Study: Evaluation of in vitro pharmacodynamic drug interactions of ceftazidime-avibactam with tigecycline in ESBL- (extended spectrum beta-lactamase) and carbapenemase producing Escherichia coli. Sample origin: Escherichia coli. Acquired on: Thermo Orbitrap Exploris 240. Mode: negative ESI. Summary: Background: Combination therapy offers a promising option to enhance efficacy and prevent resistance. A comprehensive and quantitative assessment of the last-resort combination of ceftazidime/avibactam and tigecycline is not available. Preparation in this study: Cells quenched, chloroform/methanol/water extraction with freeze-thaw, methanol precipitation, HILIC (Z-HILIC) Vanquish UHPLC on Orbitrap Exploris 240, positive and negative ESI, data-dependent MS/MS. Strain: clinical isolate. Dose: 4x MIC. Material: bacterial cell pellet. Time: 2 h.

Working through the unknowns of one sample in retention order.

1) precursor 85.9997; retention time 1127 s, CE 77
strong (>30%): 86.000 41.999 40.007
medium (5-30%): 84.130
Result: The ion is CN3O2-.

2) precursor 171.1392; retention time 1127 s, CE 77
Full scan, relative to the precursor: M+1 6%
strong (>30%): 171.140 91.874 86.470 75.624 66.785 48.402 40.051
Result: The ion is C10H19O2-. A better scan would help confirm this. Much of the strong signal is not assigned to this ion.

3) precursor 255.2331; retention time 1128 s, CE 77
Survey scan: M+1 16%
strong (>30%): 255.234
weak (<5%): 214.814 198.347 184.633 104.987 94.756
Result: The ion is C16H31O2-. A better scan would help confirm this.

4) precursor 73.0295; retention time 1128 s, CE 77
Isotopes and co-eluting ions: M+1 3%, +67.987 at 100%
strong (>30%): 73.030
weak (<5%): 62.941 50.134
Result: The ion is C3H5O2-. A better scan would help confirm this.

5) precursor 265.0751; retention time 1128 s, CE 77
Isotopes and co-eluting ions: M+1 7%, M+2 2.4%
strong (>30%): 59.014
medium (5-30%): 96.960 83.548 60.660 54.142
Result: The ion is C10H17O6S-. A better scan would help confirm this.
Annotated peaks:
  96.960: HO4S-
  59.014: C2H3O2-

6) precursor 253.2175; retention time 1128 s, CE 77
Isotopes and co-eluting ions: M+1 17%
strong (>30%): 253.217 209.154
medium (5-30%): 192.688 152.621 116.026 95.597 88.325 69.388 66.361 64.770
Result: The ion is C16H29O2-. A better scan would help confirm this.

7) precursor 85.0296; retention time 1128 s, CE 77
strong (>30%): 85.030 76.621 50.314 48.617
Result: The ion is C4H5O2-. A better scan would help confirm this. Much of the strong signal is not assigned to this ion.

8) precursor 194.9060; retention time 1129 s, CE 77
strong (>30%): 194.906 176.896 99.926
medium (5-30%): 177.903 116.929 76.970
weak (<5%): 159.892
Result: Likely inorganic or metal-containing ion.

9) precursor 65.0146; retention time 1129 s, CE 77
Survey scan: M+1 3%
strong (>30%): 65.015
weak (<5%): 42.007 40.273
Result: Tentative composition C3HN2-. A better scan would help confirm this.

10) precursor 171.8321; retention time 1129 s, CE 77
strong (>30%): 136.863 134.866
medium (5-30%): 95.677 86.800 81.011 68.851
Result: Likely inorganic or metal-containing ion. A better scan would help confirm this.

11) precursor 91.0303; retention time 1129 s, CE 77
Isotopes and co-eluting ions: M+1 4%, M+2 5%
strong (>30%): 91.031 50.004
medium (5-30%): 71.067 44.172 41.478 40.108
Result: The ion is C5H3N2-. A better scan would help confirm this.

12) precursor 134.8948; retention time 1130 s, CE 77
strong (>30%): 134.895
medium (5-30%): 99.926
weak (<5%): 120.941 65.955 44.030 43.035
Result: Likely inorganic or metal-containing ion. A better scan would help confirm this.

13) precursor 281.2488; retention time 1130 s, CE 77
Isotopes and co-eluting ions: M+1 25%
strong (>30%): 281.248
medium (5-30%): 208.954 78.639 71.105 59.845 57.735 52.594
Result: The ion is C18H33O2-. A better scan would help confirm this.

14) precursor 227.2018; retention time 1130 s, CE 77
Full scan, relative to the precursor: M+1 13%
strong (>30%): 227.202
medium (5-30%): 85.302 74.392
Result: The ion is C14H27O2-. A better scan would help confirm this.

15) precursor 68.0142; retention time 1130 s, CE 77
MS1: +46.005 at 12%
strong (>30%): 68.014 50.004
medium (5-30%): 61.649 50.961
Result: Likely formula C3H3NO ([M-H]-, ion C3H2NO-). A better scan would help confirm this.
Annotated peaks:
  68.014: precursor
  50.004: C3N- (H2O lost)

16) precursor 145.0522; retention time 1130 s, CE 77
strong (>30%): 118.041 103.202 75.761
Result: Likely formula C7H6N4 ([M-H]-, ion C7H5N4-). A better scan would help confirm this.
Annotated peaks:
  118.041: C6H4N3- (HCN lost)

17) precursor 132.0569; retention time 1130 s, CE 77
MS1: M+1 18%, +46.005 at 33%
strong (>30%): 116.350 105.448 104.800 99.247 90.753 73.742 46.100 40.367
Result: The ion is C7H6N3-. A better scan would help confirm this. Much of the strong signal is not assigned to this ion.

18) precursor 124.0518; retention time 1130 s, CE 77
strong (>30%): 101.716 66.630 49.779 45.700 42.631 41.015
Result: The ion is C5H6N3O-. A better scan would help confirm this. The spectrum may be mixed.

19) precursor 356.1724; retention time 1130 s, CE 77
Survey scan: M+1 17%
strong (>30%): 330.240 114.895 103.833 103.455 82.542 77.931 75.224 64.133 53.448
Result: Tentative composition C17H26NO7-. A better scan would help confirm this. Much of the strong signal is not assigned to this ion.
